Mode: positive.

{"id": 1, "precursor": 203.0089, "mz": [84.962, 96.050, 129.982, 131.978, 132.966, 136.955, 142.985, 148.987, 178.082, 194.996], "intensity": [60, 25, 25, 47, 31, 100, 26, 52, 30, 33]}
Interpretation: Losses from the precursor: C2H4O2 to 142.985. No formula scored well. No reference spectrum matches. RT = 20.1 min

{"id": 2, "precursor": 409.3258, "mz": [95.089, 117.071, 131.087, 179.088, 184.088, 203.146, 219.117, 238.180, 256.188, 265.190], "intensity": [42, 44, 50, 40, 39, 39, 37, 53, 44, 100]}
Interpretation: No formula scored well. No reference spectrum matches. RT = 14.9 min

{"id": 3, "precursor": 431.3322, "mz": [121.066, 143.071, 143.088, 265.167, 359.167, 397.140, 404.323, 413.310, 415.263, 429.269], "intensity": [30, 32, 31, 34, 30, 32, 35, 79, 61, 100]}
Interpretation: No formula scored well. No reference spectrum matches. RT = 15.0 min

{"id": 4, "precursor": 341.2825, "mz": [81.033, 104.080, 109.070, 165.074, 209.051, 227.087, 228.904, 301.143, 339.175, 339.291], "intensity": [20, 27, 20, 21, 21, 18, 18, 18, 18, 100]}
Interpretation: Fragments with one fitting formula: 104.080 C3H10N3O+. No formula scored well. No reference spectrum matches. RT = 14.9 min

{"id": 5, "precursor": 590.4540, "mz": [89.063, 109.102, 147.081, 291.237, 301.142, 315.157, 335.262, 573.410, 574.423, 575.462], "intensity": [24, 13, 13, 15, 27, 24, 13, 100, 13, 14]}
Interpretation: Fragments with one fitting formula: 109.102 C8H13+. No formula scored well. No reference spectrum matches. RT = 14.6 min

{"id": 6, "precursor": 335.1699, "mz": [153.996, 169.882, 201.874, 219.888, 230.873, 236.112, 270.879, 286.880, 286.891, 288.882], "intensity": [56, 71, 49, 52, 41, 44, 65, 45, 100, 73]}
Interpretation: No formula scored well. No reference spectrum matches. RT = 13.9 min

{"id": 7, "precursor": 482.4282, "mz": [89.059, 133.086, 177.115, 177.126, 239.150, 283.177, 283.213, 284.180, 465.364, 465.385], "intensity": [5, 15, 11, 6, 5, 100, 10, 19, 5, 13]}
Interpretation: Fragments with one fitting formula: 89.059 C4H9O2+. Formula candidates: C29H56NO4+ 0.13. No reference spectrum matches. RT = 15.1 min

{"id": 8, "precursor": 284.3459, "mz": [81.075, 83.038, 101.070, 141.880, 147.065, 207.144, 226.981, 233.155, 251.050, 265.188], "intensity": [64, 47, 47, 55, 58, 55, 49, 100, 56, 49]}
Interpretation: No formula scored well. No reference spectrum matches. RT = 16.7 min

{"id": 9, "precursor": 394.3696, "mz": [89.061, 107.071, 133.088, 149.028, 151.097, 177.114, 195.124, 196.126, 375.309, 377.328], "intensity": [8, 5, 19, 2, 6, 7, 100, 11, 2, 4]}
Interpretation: Fragments with one fitting formula: 89.061 C4H9O2+. Formula candidates: C25H48NO2+ 0.57. The first would be C25H47NO2 as [M+H]+. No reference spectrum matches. RT = 15.2 min

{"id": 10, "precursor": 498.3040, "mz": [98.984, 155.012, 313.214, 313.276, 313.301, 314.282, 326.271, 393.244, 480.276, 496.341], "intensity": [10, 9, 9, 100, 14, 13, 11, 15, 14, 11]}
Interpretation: No formula scored well. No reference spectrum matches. RT = 14.8 min

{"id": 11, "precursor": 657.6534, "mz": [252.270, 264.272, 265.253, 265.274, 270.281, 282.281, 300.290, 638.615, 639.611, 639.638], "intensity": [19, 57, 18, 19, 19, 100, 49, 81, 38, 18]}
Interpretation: Losses from the precursor: H2O to 639.638. Formula candidates: C40H85N2O4+ 0.22. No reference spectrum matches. RT = 16.0 min

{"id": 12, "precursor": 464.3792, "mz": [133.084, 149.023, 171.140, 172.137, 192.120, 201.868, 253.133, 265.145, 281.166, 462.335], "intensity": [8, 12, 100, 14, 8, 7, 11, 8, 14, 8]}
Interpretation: No formula scored well. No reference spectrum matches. RT = 15.3 min

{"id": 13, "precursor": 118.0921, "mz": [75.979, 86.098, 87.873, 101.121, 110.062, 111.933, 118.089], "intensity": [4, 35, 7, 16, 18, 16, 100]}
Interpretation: No formula scored well. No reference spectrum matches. RT = 16.5 min

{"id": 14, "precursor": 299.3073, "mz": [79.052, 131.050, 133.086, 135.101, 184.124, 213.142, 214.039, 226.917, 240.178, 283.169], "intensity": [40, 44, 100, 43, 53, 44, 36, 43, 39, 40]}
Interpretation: No formula scored well. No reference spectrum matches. RT = 16.7 min

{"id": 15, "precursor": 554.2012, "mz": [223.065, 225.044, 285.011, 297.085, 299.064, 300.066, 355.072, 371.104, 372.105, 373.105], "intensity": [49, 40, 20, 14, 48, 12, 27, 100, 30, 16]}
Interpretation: Likely siloxane background ion. RT = 15.6 min

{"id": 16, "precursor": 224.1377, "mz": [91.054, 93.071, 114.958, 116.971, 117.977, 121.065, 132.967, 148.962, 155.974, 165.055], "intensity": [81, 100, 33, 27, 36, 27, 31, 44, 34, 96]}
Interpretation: Fragments with one fitting formula: 93.071 C7H9+. No formula scored well. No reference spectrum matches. RT = 14.1 min

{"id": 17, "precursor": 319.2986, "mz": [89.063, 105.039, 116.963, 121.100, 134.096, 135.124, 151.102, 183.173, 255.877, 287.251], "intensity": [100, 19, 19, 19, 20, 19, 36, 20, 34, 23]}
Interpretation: No formula scored well. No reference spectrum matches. RT = 14.9 min

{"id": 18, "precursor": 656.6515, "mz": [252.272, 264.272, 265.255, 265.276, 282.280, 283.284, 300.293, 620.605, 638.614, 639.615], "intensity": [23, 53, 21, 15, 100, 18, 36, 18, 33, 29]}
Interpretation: Losses from the precursor: NH3 to 639.615. No formula scored well. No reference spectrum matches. RT = 16.6 min

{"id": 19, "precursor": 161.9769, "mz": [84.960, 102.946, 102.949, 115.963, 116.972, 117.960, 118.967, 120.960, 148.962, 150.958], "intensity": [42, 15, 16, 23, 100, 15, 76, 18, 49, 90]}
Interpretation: Likely inorganic or metal-containing ion. This scan alone may not settle the call. RT = 17.0 min

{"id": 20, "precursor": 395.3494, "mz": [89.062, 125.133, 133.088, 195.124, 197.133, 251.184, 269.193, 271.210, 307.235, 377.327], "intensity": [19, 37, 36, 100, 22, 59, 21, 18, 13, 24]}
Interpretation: Fragments with one fitting formula: 125.133 C9H17+. No formula scored well. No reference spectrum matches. RT = 15.5 min

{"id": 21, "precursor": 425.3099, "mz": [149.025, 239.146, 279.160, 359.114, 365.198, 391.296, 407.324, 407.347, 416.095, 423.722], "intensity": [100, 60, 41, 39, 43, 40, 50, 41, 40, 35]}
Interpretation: Tentative composition C28H41O3+. This spectrum alone may not be enough to confirm it. RT = 15.4 min

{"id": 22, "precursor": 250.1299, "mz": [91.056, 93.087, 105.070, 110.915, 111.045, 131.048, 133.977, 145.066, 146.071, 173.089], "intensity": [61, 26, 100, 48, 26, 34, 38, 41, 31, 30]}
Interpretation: No formula scored well. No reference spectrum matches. RT = 14.0 min

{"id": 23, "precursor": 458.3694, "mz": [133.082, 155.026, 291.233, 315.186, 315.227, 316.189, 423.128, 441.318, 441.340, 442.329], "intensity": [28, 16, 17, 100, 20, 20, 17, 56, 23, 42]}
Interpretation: Losses from the precursor: NH3 to 441.340. No formula scored well. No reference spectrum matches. RT = 14.7 min

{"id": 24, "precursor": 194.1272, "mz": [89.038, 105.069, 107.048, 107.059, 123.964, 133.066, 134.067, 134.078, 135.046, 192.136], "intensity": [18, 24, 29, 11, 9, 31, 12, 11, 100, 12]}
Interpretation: No formula scored well. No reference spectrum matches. RT = 15.8 min

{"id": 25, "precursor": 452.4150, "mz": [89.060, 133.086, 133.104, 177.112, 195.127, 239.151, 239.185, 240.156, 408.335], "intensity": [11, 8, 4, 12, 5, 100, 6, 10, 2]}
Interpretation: Fragments with one fitting formula: 89.060 C4H9O2+. Formula candidates: C28H54NO3+ 0.51. The first would be C28H53NO3 as [M+H]+. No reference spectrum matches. RT = 15.5 min

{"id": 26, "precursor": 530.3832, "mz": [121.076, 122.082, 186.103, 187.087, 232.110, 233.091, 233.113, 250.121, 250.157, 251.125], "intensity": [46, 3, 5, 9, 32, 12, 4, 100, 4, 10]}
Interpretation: Formula candidates: C27H52N3O7+ 0.10. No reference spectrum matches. RT = 14.0 min

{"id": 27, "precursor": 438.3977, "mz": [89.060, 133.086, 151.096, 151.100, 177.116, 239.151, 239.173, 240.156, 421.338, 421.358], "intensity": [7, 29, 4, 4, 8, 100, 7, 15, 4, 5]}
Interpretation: Fragments with one fitting formula: 89.060 C4H9O2+. Formula candidates: C27H52NO3+ 0.35. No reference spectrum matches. RT = 15.1 min

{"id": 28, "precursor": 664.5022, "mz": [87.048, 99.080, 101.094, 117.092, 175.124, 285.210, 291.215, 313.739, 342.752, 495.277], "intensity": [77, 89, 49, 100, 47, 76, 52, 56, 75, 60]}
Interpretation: No formula scored well. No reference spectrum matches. RT = 15.7 min

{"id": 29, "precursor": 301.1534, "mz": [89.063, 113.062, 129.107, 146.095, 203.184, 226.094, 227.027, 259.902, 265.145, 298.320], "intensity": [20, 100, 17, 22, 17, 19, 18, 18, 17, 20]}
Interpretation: Fragments with one fitting formula: 113.062 C6H9O2+. No formula scored well. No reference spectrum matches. RT = 16.8 min

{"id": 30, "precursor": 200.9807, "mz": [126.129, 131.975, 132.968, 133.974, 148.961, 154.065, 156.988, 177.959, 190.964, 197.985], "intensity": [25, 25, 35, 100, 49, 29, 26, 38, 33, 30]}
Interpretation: Losses from the precursor: CO2 to 156.988. No formula scored well. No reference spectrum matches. RT = 14.7 min

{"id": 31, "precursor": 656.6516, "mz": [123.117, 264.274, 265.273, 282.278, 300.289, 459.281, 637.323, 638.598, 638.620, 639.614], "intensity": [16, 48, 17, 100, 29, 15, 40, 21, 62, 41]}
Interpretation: No formula scored well. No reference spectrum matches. RT = 15.2 min
